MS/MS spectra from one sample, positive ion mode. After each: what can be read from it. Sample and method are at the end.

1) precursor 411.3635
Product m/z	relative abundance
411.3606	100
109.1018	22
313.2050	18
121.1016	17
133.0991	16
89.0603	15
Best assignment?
Tentative composition C29H47O+. Eluted at 7.5 min.

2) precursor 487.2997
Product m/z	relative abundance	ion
375.1728	100	C21H28O4P+
319.1106	64	C17H20O4P+
263.0469	40
376.1757	22
485.3459	15
431.2370	14	C25H36O4P+ (C4H8 lost)
320.1104	14
211.0906	5
377.1744	5
485.3033	4
264.0444	3
432.2381	3
471.3474	3
394.1848	2
What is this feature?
Tentatively CC(C)(C)c1cc2c(c(C(C)(C)C)c1)OP(=O)(O)Oc1c(cc(C(C)(C)C)cc1C(C)(C)C)C2 (C29H43O4P, [M+H]+). Class: Organic phosphoric acids and derivatives. Confidence 0.57. Eluted at 7.4 min.
Possible structures for C29H43O4P [M+H]+ (probability): CC(C)(C)c1cc2c(c(C(C)(C)C)c1)OP(=O)(O)Oc1c(cc(C(C)(C)C)cc1C(C)(C)C)C2: 0.57 | not listed: 0.43

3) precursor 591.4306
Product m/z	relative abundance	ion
411.3635	100	C29H47O+
412.3670	37
589.4316	10
413.3713	5
429.3740	4	C29H49O2+
Which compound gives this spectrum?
Likely formula C35H58O7 ([M+H]+, ion C35H59O7+). This scan alone may not settle the call. Confidence 0.88. Eluted at 7.5 min.
Possible structures for C35H58O7 [M+H]+ (probability): CCC(CCC(C)C1CCC2C3C(=O)C=C4CC(OC5OC(CO)C(O)C(O)C5O)CCC4(C)C3CCC12C)C(C)C: 0.43 | not listed: 0.57

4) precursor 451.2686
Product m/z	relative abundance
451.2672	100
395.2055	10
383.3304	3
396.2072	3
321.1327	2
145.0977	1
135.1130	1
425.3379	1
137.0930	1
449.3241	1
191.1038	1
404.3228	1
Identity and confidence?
Tentative composition C25H39O7+. This scan alone may not settle the call. Eluted at 7.4 min.

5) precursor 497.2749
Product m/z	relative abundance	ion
497.2740	100	C24H42NaO9+ precursor
441.2105	13	C20H34NaO9+ (C4H8 lost)
395.2049	5
367.1379	3	C16H24NaO8+
442.2126	3
385.1493	2	C16H26NaO9+
367.2077	2	C18H32NaO6+
423.2012	2	C20H32NaO8+ (C4H10O lost)
293.1404	2
295.1527	1
267.1635	1
285.1750	1
396.2102	1
151.0380	1
Which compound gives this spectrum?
Likely formula C24H42O9 ([M+Na]+, ion C24H42NaO9+). This ion alone may not settle the call. Confidence 0.85. Eluted at 7.3 min.

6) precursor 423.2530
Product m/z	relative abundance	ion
180.9893	100	C4H6O6P+
162.9787	37	C4H4O5P+
134.9835	24	C3H4O4P+
152.9943	20	C3H6O5P+
181.9928	5
237.0525	5	C8H14O6P+
198.9999	5	C4H8O7P+
Best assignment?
Tentatively dibutyl 2-dibutoxyphosphorylbutanedioate, CCCCOC(=O)CC(C(=O)OCCCC)P(=O)(OCCCC)OCCCC (C20H39O7P, [M+H]+). Class: Organic phosphonic acids and derivatives. Confidence 0.64. Eluted at 7.0 min.
Possible structures for C20H39O7P [M+H]+ (probability): dibutyl 2-dibutoxyphosphorylbutanedioate, CCCCOC(=O)CC(C(=O)OCCCC)P(=O)(OCCCC)OCCCC: 0.64 | not listed: 0.36

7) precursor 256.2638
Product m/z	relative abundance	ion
256.2629	100	C16H34NO+ precursor
102.0919	18	C5H12NO+
88.0741	10	C4H10NO+
116.1076	10	C6H14NO+
71.0839	4	C5H11+
86.0931	3
229.0412	3
Best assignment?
Tentatively Palmitamide, CCCCCCCCCCCCCCCC(N)=O or a related isomer (C16H33NO, [M+H]+). Class: Fatty Acyls. Confidence 0.65. Eluted at 7.4 min.
Possible structures for C16H33NO [M+H]+ (probability): Palmitamide, CCCCCCCCCCCCCCCC(N)=O: 0.48 | N-methylpentadecanamide, CCCCCCCCCCCCCCC(=O)NC: 0.05 | not listed: 0.47

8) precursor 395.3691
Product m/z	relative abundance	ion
145.1009	100	C11H13+
159.1169	82	C12H15+
395.3686	58	C29H47+ precursor
133.1001	49	C10H13+
147.1170	41	C11H15+
95.0840	37	C7H11+
131.0842	29	C10H11+
157.1000	24	C12H13+
161.1310	24	C12H17+
105.0695	23	C8H9+
81.0692	22	C6H9+
213.1641	22	C16H21+
173.1329	20	C13H17+
135.1165	20	C10H15+
Best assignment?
Tentative composition C29H47+. Class: Steroids and steroid derivatives. Confidence 0.88. Eluted at 7.3 min.
Possible structures (probability): Ikshusterol, CCC(CCC(C)C1CCC2C3C(O)C=C4CC(O)CCC4(C)C3CCC12C)C(C)C as [M+H-2H2O]+: 0.19 | Stigmast-4-ene-3,6-diol, CCC(CCC(C)C1CCC2C3CC(O)C4=CC(O)CCC4(C)C3CCC12C)C(C)C as [M+H-2H2O]+: 0.04 | CCC(CCC(C)C1CCC2C3C=CC4=CC=CCC4(C)C3CCC12C)C(C)C as [M+H]+: 0.04 | not listed: 0.73

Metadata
Species: Homo sapiens
Mass spectrometer: maXis
Study design: Pregnant participants took a probiotic supplement intended to promote a vaginal microbiome associated with lower risk of spontaneous preterm birth. Vaginal swabs, rectal swabs and urine were collected before and after supplementation and profiled by untargeted LC-MS/MS.
Sample metadata: treatment: after probiotic supplement; clinical group: pregnant; method: C18 RP-UHPLC, positive, Bruker maXis Impact; material: rectal swab
Project: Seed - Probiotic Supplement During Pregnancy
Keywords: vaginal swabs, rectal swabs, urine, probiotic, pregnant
